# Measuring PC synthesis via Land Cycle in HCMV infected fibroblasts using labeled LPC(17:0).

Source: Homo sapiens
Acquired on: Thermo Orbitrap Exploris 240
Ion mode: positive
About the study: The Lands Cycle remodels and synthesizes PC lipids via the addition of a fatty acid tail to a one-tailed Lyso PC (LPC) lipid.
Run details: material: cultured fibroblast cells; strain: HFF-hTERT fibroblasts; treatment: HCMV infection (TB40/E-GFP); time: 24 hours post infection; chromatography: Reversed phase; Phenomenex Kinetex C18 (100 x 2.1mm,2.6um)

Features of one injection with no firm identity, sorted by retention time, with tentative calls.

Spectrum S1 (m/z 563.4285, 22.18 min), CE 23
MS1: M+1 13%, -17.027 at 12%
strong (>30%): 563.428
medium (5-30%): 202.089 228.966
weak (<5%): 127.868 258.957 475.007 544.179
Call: Best ion formula, uncertain: C32H60NaO6+. This ion alone may not settle the call.

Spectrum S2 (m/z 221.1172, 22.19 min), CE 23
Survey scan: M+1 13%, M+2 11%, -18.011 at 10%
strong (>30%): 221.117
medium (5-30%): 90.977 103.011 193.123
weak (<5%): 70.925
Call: Best ion formula, uncertain: C13H17O3+. Possibly formed in the source.

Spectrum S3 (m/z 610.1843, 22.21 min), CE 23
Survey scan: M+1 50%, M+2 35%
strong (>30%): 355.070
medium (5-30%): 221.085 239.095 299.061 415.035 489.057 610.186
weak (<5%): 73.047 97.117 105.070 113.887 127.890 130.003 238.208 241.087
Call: Likely siloxane background ion. (p = 0.95)

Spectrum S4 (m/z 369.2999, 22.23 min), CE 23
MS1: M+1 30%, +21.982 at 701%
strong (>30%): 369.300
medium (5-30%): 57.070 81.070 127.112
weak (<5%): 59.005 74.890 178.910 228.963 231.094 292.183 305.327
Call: Best ion formula, uncertain: C22H41O4+. (p = 0.83).
Peak assignments: 57.070 C4H9+; 81.070 C6H9+; 127.112 C8H15O+; 369.300 precursor
Chance of each structure for C22H40O4 [M+H]+: [3-(2-methylheptanoyloxy)cyclohexyl] 2-methylheptanoate, CCCCCC(C)C(=O)OC1CCCC(OC(=O)C(C)CCCCC)C1 (0.14); [2-(2-propylpentanoyloxy)cyclohexyl] 2-propylpentanoate, CCCC(CCC)C(=O)OC1CCCCC1OC(=O)C(CCC)CCC (0.09); [2-(2-methylheptanoyloxy)cyclohexyl] 2-methylheptanoate, CCCCCC(C)C(=O)OC1CCCCC1OC(=O)C(C)CCCCC (0.08); [2-(2-ethylhexanoyloxy)cyclohexyl] 2-ethylhexanoate, CCCCC(CC)C(=O)OC1CCCCC1OC(=O)C(CC)CCCC (0.07); (4-octanoyloxycyclohexyl) octanoate, CCCCCCCC(=O)OC1CCC(OC(=O)CCCCCCC)CC1 (0.06); something else (0.56)

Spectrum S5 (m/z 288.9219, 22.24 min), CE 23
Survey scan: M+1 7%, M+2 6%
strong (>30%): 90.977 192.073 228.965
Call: Likely inorganic or metal-containing ion. A better scan would help confirm this. (p = 0.78)

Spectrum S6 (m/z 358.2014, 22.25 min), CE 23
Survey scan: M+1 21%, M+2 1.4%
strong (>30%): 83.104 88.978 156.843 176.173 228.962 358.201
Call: Ion formula C21H28NO4+; adduct and structure open. A better scan would help confirm this.

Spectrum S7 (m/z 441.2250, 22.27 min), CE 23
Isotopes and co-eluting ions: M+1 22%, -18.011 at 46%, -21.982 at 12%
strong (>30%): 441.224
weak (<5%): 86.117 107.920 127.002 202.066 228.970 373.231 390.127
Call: Best ion formula, uncertain: C24H34NaO6+. A better scan would help confirm this.

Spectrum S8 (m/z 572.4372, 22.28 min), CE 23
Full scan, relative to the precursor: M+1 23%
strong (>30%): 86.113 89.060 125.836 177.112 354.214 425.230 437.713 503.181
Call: Best ion formula, uncertain: C28H62NO10+. A better scan would help confirm this. Some main peaks are unassigned, so the spectrum may be mixed.

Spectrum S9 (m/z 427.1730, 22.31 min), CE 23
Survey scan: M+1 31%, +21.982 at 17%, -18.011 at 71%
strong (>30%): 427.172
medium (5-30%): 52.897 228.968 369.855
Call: Best ion formula, uncertain: C22H28NaO7+. This ion alone may not settle the call.

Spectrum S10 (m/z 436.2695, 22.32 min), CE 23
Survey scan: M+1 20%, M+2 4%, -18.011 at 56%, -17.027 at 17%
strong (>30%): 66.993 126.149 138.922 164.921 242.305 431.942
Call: Best ion formula, uncertain: C24H38NO6+. This ion alone may not settle the call. Some main peaks are unassigned, so the spectrum may be mixed.

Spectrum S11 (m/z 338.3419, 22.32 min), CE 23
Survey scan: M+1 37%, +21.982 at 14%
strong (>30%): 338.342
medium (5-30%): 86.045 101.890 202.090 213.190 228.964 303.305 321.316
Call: Best ion formula, uncertain: C22H44NO+.

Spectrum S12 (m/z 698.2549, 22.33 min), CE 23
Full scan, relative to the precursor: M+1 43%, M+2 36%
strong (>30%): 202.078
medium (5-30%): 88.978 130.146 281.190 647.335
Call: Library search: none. Formula candidates: C32H45NO14P+ 0.19.

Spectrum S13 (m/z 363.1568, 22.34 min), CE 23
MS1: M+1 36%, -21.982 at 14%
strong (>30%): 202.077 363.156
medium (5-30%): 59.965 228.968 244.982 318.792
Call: Best ion formula, uncertain: C21H24NaO4+. This ion alone may not settle the call.

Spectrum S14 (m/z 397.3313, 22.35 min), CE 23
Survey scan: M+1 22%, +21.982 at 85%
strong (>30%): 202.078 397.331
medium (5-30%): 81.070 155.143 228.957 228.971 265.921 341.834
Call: Ion formula C24H45O4+; adduct and structure open. A better scan would help confirm this.

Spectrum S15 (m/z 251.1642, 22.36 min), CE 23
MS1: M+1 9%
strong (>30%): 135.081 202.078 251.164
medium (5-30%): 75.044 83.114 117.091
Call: Best ion formula, uncertain: C15H23O3+. (p = 0.56).
Peak assignments: 75.044 C3H7O2+; 117.091 C6H13O2+; 135.081 C9H11O+; 251.164 precursor

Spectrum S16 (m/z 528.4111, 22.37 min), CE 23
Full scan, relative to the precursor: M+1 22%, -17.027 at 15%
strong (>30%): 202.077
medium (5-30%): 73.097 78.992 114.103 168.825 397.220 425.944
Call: Ion formula C26H58NO9+; adduct and structure open. A better scan would help confirm this.
